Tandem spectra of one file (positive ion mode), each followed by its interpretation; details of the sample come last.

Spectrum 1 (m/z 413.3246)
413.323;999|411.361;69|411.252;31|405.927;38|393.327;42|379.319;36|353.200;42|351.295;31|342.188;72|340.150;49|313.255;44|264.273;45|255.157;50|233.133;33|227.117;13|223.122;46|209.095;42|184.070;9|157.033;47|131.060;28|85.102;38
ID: By mass alone: 131.060 C8H7N2+, 85.102 C6H13+. No formula scored well. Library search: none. tR 7.3 min.

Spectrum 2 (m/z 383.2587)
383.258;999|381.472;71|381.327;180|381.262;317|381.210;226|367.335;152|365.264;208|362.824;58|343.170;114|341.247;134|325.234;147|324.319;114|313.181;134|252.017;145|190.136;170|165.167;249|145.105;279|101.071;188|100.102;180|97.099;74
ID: Mass differences fit C2H2O to 341.247. By mass alone: 101.071 C4H9N2O+. No formula scored well. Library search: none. tR 7.3 min.

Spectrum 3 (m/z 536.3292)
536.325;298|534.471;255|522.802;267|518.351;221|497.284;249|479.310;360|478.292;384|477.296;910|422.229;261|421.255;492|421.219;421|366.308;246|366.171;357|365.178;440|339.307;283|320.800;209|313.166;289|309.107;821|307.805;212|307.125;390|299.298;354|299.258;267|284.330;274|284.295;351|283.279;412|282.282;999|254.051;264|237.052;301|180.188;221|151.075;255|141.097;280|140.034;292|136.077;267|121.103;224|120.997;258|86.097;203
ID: By mass alone: 140.034 C6H6NO3+, 86.097 C5H12N+. No formula scored well. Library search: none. tR 8.7 min.

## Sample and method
Sample origin: Homo sapiens
MS platform: maXis
Clinical group: healthy, caries free
Material: saliva
Dentition stage: Primary
Method: C18 reverse phase, ESI positive, maXis
Extract: methanol-water (4:1)
Data set: Children Saliva
